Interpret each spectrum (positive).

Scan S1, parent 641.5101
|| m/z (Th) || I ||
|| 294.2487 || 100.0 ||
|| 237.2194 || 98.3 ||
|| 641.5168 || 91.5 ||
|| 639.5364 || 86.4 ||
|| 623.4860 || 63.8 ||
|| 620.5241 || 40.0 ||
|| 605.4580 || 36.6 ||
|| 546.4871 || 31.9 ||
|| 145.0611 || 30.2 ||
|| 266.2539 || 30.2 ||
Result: Fragments with one fitting formula: 145.0611 C5H9N2O3+. No formula scored well. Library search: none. Observed at 12.9 min.

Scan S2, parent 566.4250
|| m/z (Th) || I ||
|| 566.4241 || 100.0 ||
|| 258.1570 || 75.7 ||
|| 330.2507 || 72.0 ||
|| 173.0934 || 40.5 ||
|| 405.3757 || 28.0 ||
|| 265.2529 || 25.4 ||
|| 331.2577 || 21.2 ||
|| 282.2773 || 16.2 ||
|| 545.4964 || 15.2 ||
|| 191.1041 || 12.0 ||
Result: No formula scored well. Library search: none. Observed at 13.3 min.

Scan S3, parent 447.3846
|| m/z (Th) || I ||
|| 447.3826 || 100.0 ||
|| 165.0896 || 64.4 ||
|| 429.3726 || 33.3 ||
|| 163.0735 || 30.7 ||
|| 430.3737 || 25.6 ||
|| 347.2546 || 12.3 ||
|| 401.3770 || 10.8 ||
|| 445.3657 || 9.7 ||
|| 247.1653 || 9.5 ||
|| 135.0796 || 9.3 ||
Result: Best ion formula, uncertain: C29H51O3+. This scan alone may not settle the call. Observed at 13.3 min.

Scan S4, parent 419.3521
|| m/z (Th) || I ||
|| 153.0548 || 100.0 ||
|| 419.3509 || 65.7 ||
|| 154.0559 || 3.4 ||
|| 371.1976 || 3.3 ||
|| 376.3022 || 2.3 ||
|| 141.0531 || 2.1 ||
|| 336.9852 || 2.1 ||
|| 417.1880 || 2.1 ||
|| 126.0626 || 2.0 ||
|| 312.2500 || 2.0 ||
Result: Best ion formula, uncertain: C27H47O3+. This scan alone may not settle the call. Observed at 12.5 min.
Peak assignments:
- 153.0548 C8H9O3+
- 419.3509 C27H47O3+ precursor

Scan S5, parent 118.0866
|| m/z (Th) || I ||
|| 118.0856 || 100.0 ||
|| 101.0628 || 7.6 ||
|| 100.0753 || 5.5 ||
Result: The ion is C5H12NO2+. This scan alone may not settle the call. Observed at 12.7 min.

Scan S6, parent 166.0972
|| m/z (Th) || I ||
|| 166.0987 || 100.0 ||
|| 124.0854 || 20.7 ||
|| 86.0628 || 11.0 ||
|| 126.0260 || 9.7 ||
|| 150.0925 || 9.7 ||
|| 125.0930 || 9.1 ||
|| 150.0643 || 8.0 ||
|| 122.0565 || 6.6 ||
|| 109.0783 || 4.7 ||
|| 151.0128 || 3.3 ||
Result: The ion is C8H12N3O+. This scan alone may not settle the call. Observed at 12.6 min.

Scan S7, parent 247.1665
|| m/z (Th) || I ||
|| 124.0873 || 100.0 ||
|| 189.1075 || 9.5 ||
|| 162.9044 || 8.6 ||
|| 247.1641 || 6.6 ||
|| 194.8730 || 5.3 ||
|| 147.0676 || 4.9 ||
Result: Best ion formula, uncertain: C12H19N6+. This scan alone may not settle the call. Observed at 13.6 min.
Peak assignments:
- 124.0873 C6H10N3+
- 147.0676 C7H7N4+
- 247.1641 C12H19N6+ precursor

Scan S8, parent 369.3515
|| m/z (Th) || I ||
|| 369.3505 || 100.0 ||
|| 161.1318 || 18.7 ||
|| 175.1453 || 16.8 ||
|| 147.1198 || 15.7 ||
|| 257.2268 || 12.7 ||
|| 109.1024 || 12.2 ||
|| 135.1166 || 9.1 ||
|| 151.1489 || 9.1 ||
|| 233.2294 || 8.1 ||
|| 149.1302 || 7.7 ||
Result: The ion is C27H45+. Observed at 13.2 min.

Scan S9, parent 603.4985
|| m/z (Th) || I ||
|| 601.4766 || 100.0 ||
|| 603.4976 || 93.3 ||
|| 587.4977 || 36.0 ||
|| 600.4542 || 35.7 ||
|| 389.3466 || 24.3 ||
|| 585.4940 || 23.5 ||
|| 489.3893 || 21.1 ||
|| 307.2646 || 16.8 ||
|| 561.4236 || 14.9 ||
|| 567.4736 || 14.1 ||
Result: Best ion formula, uncertain: C38H67O5+. Observed at 12.7 min.

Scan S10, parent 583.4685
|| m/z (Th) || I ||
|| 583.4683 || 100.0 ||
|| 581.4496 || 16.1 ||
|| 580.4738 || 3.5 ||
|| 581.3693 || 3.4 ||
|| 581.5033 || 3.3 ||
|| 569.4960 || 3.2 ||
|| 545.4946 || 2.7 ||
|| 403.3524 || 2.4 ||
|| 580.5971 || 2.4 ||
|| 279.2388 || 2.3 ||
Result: Best ion formula, uncertain: C36H64NaO4+. This ion alone may not settle the call. Observed at 12.5 min.

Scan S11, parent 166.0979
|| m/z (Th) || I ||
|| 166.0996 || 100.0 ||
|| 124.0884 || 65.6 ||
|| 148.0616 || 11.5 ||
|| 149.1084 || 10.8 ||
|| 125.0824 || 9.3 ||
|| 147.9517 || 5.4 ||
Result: Losses from the precursor: C2H2O to 124.0884. Fragments with one fitting formula: 125.0824 C5H9N4+. No formula scored well. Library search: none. Observed at 13.1 min.

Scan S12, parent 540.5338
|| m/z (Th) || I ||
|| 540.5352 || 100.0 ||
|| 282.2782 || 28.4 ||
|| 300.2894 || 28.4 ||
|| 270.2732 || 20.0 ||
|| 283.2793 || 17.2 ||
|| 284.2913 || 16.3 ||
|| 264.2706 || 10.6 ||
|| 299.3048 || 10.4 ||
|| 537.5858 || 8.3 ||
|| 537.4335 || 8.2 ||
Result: Best ion formula, uncertain: C34H70NO3+. Observed at 12.8 min.

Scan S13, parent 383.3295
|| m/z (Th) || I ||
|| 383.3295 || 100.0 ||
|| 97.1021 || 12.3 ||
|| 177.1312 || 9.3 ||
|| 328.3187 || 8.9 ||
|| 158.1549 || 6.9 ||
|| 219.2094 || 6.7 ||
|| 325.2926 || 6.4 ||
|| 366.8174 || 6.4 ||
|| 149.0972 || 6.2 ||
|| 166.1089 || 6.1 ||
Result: Best ion formula, uncertain: C27H43O+. This scan alone may not settle the call. Observed at 12.8 min.

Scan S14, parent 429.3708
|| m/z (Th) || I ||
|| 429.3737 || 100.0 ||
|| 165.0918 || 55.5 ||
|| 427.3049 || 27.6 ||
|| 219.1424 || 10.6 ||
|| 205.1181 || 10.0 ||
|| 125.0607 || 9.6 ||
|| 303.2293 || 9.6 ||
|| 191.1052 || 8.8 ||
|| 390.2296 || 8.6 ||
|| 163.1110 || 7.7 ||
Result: The ion is C29H49O2+. This scan alone may not settle the call. Observed at 13.5 min.

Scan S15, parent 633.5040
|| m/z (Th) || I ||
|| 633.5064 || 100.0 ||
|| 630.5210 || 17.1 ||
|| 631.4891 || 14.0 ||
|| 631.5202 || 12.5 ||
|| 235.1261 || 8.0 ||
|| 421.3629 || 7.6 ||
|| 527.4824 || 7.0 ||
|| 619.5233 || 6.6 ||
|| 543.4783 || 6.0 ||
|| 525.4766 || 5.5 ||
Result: No formula scored well. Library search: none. Observed at 12.9 min.

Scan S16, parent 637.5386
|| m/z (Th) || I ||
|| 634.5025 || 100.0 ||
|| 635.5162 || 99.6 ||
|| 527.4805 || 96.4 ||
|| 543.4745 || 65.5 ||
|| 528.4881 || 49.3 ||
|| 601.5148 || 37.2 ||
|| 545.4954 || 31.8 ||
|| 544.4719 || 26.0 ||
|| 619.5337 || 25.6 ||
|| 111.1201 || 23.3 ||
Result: Best ion formula, uncertain: C39H73O6+. Observed at 13.0 min.

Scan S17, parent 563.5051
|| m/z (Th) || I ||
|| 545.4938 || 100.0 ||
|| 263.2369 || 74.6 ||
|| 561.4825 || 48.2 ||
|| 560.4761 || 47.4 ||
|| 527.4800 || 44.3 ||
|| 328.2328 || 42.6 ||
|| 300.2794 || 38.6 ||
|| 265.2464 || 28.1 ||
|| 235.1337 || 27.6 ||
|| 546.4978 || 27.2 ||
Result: Best ion formula, uncertain: C36H67O4+. This scan alone may not settle the call. Observed at 13.0 min.

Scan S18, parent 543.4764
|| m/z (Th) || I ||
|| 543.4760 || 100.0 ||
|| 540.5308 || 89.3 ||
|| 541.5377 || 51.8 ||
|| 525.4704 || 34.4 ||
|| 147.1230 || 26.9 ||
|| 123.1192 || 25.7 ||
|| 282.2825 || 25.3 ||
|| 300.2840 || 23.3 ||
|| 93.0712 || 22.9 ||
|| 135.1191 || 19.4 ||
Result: Best ion formula, uncertain: C36H63O3+. This scan alone may not settle the call. Much of the strong signal is not assigned to this ion. Observed at 13.4 min.

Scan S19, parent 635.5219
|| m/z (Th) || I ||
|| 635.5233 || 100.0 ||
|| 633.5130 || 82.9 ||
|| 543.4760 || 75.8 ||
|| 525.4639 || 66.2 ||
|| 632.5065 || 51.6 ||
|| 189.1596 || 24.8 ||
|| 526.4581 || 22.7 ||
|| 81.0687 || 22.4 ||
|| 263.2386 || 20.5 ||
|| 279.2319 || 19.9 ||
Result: The ion is C39H71O6+. This scan alone may not settle the call. Observed at 12.5 min.

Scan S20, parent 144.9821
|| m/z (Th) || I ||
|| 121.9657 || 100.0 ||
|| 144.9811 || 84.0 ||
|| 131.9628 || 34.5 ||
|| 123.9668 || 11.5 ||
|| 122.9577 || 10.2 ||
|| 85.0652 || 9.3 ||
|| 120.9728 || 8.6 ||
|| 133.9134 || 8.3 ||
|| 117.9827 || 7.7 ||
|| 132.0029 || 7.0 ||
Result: Likely inorganic or metal-containing ion. Observed at 12.6 min.

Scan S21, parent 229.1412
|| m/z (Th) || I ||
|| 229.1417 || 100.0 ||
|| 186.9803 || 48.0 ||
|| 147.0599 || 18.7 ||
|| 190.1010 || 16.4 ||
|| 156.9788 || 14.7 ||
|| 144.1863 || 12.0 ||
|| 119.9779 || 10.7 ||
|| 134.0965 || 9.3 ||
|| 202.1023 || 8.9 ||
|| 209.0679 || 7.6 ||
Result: Fragments with one fitting formula: 134.0965 C9H12N+. No formula scored well. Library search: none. Observed at 13.0 min.

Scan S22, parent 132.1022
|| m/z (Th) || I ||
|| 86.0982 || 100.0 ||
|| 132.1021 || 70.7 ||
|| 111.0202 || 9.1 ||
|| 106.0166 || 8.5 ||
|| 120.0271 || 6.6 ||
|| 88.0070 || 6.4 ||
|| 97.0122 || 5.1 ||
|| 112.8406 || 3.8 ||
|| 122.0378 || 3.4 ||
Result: The ion is C6H14NO2+. This scan alone may not settle the call. Observed at 13.5 min.

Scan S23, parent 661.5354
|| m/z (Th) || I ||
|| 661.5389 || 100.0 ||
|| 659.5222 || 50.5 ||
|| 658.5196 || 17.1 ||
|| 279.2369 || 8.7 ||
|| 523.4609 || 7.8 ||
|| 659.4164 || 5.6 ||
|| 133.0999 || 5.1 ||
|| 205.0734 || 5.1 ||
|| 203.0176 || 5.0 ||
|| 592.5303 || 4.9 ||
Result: No formula scored well. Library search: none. Observed at 13.4 min.

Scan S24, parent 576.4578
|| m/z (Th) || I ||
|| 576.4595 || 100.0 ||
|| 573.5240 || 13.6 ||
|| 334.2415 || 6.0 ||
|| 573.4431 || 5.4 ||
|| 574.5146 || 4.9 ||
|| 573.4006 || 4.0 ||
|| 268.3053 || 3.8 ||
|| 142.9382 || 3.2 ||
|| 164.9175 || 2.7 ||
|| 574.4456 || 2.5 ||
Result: Best ion formula, uncertain: C33H63NNaO5+. This ion alone may not settle the call. Observed at 13.4 min.

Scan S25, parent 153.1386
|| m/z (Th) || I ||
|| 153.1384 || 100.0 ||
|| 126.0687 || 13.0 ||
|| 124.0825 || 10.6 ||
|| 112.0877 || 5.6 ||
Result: The ion is C9H17N2+. This scan alone may not settle the call. Observed at 12.8 min.

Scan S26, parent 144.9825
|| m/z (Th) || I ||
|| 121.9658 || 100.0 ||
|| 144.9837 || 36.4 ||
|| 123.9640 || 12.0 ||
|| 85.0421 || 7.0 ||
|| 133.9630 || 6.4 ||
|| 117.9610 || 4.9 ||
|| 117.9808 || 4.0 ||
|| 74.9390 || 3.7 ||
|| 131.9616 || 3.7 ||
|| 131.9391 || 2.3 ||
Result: Likely inorganic or metal-containing ion. Observed at 13.1 min.

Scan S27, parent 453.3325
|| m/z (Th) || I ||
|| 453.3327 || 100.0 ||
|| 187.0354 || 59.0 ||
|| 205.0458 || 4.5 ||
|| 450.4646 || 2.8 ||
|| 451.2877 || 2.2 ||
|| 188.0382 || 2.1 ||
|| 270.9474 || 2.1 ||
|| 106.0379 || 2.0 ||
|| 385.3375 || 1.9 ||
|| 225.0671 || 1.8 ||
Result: Best ion formula, uncertain: C28H46NaO3+. This ion alone may not settle the call. Observed at 12.9 min.

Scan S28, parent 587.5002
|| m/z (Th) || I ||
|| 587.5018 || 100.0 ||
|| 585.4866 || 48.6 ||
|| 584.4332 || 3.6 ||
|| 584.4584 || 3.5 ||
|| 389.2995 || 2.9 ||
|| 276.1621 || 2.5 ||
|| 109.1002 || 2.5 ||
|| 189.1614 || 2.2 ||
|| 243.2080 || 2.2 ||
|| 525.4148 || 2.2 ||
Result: Best ion formula, uncertain: C38H67O4+. This scan alone may not settle the call. Observed at 13.3 min.

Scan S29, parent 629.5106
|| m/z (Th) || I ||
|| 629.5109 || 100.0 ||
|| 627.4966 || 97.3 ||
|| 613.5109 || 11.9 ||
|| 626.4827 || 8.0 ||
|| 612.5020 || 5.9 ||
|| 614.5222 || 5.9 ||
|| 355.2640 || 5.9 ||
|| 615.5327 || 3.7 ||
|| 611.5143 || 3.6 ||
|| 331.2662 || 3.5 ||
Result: Best ion formula, uncertain: C38H70NaO5+. This ion alone may not settle the call. Observed at 13.4 min.

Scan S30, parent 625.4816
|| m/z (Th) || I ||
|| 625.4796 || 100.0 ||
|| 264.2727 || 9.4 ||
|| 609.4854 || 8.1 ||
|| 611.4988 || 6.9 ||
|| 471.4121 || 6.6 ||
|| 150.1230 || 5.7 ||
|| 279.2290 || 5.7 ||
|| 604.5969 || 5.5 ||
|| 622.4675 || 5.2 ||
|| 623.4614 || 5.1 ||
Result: Best ion formula, uncertain: C38H66NaO5+. This ion alone may not settle the call. Observed at 13.0 min.

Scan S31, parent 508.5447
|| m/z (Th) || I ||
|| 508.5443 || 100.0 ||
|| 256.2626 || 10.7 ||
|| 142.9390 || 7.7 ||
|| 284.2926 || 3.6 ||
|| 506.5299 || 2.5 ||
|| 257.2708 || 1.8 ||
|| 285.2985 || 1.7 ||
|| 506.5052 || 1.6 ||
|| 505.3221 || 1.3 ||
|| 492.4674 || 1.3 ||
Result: Best ion formula, uncertain: C34H70NO+. Observed at 12.9 min.

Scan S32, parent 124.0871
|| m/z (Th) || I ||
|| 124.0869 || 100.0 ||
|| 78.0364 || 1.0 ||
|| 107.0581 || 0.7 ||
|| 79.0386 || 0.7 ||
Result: Best ion formula, uncertain: C6H10N3+. Observed at 12.8 min.

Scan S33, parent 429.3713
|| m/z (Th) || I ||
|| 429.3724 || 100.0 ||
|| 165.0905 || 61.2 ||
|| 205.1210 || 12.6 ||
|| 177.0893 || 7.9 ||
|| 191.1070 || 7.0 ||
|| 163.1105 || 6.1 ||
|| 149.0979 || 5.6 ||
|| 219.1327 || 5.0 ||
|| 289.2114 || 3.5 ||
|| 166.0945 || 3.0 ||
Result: The ion is C29H49O2+. This scan alone may not settle the call. Observed at 12.9 min.
Peak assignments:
- 165.0905 C10H13O2+
- 191.1070 C12H15O2+
- 429.3724 C29H49O2+ precursor

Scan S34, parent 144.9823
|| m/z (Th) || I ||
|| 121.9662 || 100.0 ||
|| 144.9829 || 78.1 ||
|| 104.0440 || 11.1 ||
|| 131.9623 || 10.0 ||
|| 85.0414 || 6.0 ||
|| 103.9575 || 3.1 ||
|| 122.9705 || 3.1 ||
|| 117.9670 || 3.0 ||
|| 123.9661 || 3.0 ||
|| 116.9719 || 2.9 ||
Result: Likely inorganic or metal-containing ion. Observed at 13.6 min.

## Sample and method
Organism: Mus musculus
Acquired on: maXis
This injection: method: reverse phase C18, ESI positive, maXis Impact HD; extract: ethanol-water (9:1); antibiotics: none; material: feces; strain: FVB; treatment: high-fat diet; health: NASH driven HCC, TGFbrko; time: 5 months
Data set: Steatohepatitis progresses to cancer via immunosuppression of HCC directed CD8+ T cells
